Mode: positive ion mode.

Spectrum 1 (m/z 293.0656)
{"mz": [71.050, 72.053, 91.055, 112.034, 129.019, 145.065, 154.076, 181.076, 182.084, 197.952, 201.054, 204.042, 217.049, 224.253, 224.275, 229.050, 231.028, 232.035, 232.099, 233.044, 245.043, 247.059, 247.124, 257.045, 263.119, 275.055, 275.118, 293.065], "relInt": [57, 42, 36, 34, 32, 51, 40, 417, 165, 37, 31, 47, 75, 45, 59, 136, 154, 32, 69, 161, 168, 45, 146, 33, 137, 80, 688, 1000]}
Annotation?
Best ion formula, uncertain: C14H13O7+. A better scan would help confirm this. Eluted at 2.4 min.

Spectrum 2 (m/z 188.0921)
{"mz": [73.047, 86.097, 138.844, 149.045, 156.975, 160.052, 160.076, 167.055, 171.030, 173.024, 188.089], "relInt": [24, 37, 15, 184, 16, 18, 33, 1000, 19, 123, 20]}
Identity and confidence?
Reads as siloxane background ion. Eluted at 2.3 min.

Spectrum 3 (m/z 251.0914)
{"mz": [59.050, 77.994, 78.946, 83.013, 104.120, 149.059, 161.060, 164.193, 179.070, 189.054, 191.071, 207.065, 218.861, 218.887, 233.081, 251.091], "relInt": [272, 45, 52, 97, 51, 61, 202, 51, 112, 116, 49, 1000, 305, 155, 55, 747], "label": ["C3H7O+", "", "", "C4H3O2+", "", "C9H9O2+", "C10H9O2+", "", "C10H11O3+", "C11H9O3+", "C11H11O3+", "C11H11O4+", "", "", "C13H13O4+", "C13H15O5+ precursor"]}
Identity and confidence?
Ion C13H15O5+, likely [M+H]+ of C13H14O5; structure open. Eluted at 2.2 min.

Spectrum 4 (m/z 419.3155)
{"mz": [55.044, 57.071, 63.885, 67.021, 71.086, 85.102, 106.995, 149.023, 223.870, 239.239, 255.067, 279.871, 301.087], "relInt": [34, 461, 38, 35, 1000, 435, 37, 818, 127, 43, 51, 40, 42], "label": ["", "C4H9+", "", "", "C5H11+", "C6H13+", "", "C8H5O3+", "", "", "", "", ""]}
Best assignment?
Ion C26H43O4+, likely [M+H]+ of C26H42O4; structure open. Eluted at 2.3 min.
Chance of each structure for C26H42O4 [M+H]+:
Diisononyl phthalate, CC(C)CCCCCCOC(=O)c1ccccc1C(=O)OCCCCCCC(C)C: 0.30
Bis(3,5,5-trimethylhexyl) phthalate, CC(CCOC(=O)c1ccccc1C(=O)OCCC(C)CC(C)(C)C)CC(C)(C)C: 0.05
bis(2,4-dimethylheptyl) benzene-1,2-dicarboxylate, CCCC(C)CC(C)COC(=O)c1ccccc1C(=O)OCC(C)CC(C)CCC: 0.03
not listed: 0.62

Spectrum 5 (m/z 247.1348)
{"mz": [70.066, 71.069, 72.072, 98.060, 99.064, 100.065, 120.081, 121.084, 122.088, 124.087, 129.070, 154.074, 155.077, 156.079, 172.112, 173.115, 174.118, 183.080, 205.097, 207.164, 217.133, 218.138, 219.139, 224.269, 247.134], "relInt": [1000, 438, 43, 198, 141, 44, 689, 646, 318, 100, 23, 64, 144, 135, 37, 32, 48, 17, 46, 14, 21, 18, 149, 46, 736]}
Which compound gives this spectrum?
Mass differences fit CO to 219.139. By mass alone: 124.087 C6H10N3+. Formula: undetermined. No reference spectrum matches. Eluted at 2.3 min.

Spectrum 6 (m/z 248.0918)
{"mz": [69.958, 91.055, 101.933, 106.992, 108.081, 125.002, 146.059, 188.107, 202.087, 202.122, 206.081, 225.037, 230.080, 243.045, 248.092], "relInt": [46, 127, 43, 51, 53, 130, 47, 119, 124, 59, 623, 74, 175, 560, 1000], "label": ["", "C7H7+", "", "", "C7H10N+", "", "C9H8NO+", "", "C12H12NO2+", "", "C11H12NO3+", "", "", "", "C13H14NO4+ precursor"]}
Best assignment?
Best ion formula, uncertain: C13H14NO4+. Eluted at 2.4 min.

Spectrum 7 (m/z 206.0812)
{"mz": [60.971, 88.022, 94.029, 95.050, 105.070, 107.050, 108.053, 116.053, 133.065, 133.102, 134.060, 139.039, 143.085, 146.059, 147.081, 150.054, 150.092, 160.076, 161.060, 161.096, 178.086, 179.846, 188.070, 188.108, 189.054, 189.091, 206.082], "relInt": [27, 76, 155, 52, 65, 56, 99, 206, 32, 38, 35, 26, 54, 28, 104, 51, 32, 88, 28, 146, 77, 26, 46, 47, 89, 69, 1000], "label": ["", "", "C5H4NO+", "C6H7O+", "C8H9+", "C7H7O+", "", "", "C9H9O+", "", "C8H8NO+", "C7H7O3+", "", "", "C10H11O+", "C8H8NO2+", "C9H12NO+", "C10H10NO+", "C10H9O2+", "", "C10H12NO2+", "", "C11H10NO2+", "", "C11H9O3+", "", "C11H12NO3+ precursor"]}
What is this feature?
Best ion formula, uncertain: C11H12NO3+. Eluted at 2.4 min.

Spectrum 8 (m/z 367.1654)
{"mz": [93.070, 95.049, 169.076, 343.074, 367.166], "relInt": [70, 73, 1000, 305, 417], "label": ["C7H9+", "C6H7O+", "C11H9N2+", "", "C21H23N2O4+ precursor"]}
Which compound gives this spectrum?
Best ion formula, uncertain: C21H23N2O4+. Eluted at 2.3 min.

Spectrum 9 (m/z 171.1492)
{"mz": [55.055, 65.976, 72.045, 72.081, 73.077, 83.086, 89.071, 97.065, 100.112, 111.045, 128.061, 142.146, 171.149], "relInt": [128, 19, 909, 33, 20, 251, 1000, 27, 116, 23, 26, 28, 933], "label": ["C4H7+", "", "C3H6NO+", "", "", "C6H11+", "C3H9N2O+", "", "C6H14N+", "", "", "", "C9H19N2O+ precursor"]}
Identity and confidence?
Ion C9H19N2O+, likely [M+H]+ of C9H18N2O; structure open. Eluted at 2.0 min.
Chance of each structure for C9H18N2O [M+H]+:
3-Cyclohexyl-1,1-dimethylurea, CN(C)C(=O)NC1CCCCC1: 0.28
not listed: 0.72

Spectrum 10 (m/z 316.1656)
{"mz": [70.066, 73.041, 82.066, 96.081, 125.071, 134.096, 146.096, 148.076, 148.112, 151.086, 163.123, 173.106, 174.091, 179.081, 179.118, 188.070, 191.117, 202.085, 207.112, 222.128, 229.097, 243.149, 262.162, 269.310, 288.171, 298.154], "relInt": [434, 60, 222, 299, 59, 103, 213, 56, 231, 139, 85, 81, 103, 146, 1000, 61, 66, 186, 723, 147, 216, 81, 49, 56, 697, 255], "label": ["C4H8N+", "", "C5H8N+", "C6H10N+", "C6H9N2O+", "C9H12N+", "C10H12N+", "C9H10NO+", "C10H14N+", "", "C10H15N2+", "", "C11H12NO+", "", "C10H15N2O+", "", "C11H15N2O+", "", "C11H15N2O2+", "C16H16N+", "C13H13N2O2+", "", "", "", "C16H22N3O2+", ""]}
Which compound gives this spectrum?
Ion C17H22N3O3+, likely [M+H]+ of C17H21N3O3; structure open. Eluted at 2.3 min.

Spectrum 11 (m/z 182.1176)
{"mz": [56.965, 60.086, 70.066, 80.946, 84.045, 91.055, 93.005, 93.071, 94.066, 95.086, 108.081, 109.089, 109.138, 114.055, 116.966, 119.086, 121.101, 122.097, 134.096, 136.112, 139.982, 156.997, 164.017, 164.107, 176.980, 182.118], "relInt": [44, 46, 78, 88, 105, 64, 41, 71, 311, 66, 329, 273, 41, 81, 891, 214, 59, 43, 45, 532, 1000, 159, 58, 313, 43, 780], "label": ["", "", "C4H8N+", "", "C4H6NO+", "C7H7+", "", "C7H9+", "C6H8N+", "C7H11+", "C7H10N+", "", "", "C5H8NO2+", "", "C9H11+", "C9H13+", "C8H12N+", "", "C9H14N+", "", "", "", "C10H14NO+", "", "C10H16NO2+ precursor"]}
Identity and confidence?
The ion is C10H16NO2+. Eluted at 2.4 min.

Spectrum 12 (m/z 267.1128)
{"mz": [71.013, 97.065, 121.004, 127.039, 137.985, 157.866, 185.071, 205.086, 207.066, 207.090, 211.087, 223.087, 223.119, 249.077, 249.102, 267.113], "relInt": [29, 45, 31, 45, 25, 26, 84, 93, 52, 43, 176, 446, 80, 47, 138, 1000], "label": ["C3H3O2+", "C6H9O+", "", "", "", "", "C11H9N2O+", "", "", "", "C13H11N2O+", "C14H11N2O+", "", "", "", "C16H15N2O2+ precursor"]}
Annotation?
Ion C16H15N2O2+, likely [M+H]+ of C16H14N2O2; structure open. Eluted at 2.1 min.
Chance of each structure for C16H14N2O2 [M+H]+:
CC(=O)CCC(=O)c1nccc2c1[nH]c1ccccc12 (in silico): 0.07
O=CCCCC(=O)c1nccc2c1[nH]c1ccccc12 (in silico): 0.07
not listed: 0.86

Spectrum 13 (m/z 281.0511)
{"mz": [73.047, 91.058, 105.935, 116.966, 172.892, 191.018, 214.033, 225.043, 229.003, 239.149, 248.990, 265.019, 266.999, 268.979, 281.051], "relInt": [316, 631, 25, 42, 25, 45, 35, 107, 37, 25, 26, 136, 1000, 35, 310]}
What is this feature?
Reads as siloxane background ion. Eluted at 2.3 min.

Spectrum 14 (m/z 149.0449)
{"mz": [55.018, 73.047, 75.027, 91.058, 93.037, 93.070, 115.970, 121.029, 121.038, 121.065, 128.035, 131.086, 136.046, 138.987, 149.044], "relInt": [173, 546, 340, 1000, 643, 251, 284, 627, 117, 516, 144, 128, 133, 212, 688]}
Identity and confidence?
Formula: undetermined. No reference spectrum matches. Eluted at 2.0 min.

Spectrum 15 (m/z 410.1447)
{"mz": [85.029, 142.938, 206.081, 218.745, 218.770, 248.062, 248.092, 248.116, 303.336], "relInt": [76, 27, 221, 164, 64, 52, 1000, 19, 47], "label": ["C4H5O2+", "", "C11H12NO3+", "", "", "", "C13H14NO4+", "", ""]}
Identity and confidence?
Ion C19H24NO9+, likely [M+H]+ of C19H23NO9; structure open. Eluted at 2.4 min.

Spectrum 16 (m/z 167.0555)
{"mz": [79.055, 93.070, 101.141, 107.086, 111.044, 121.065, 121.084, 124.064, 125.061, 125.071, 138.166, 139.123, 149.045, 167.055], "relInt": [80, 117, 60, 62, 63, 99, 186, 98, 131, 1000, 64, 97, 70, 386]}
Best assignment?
Best ion formula, uncertain: C5H11O6+. Possibly formed in the source. Eluted at 2.1 min.

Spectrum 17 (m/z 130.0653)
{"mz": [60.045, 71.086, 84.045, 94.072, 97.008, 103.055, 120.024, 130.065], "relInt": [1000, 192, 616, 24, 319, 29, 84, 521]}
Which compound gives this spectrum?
Best ion formula, uncertain: C9H8N+. A better scan would help confirm this. Some main peaks are unassigned, so the spectrum may be mixed. Eluted at 2.0 min.

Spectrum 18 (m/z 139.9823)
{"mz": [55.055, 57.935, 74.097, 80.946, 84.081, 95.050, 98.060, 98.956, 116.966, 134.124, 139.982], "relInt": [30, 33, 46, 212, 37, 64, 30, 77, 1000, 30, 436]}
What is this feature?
Reads as inorganic or metal-containing ion. Eluted at 2.4 min.

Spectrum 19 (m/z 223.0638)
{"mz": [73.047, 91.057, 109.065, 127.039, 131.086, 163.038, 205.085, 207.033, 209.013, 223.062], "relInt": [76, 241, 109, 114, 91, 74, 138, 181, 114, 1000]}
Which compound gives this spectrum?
Reads as siloxane background ion. A better scan would help confirm this. Eluted at 2.3 min.

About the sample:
Listed for the study as a whole: Botrytis cinerea, Bacillus subtilis
MS platform: Q Exactive HF
Preparation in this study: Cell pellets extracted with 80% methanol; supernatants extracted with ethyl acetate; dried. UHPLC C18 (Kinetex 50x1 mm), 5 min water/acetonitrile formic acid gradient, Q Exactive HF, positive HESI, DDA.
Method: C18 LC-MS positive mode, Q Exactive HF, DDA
Dataset: Botrytis-Bacillus - Interaction
Keywords: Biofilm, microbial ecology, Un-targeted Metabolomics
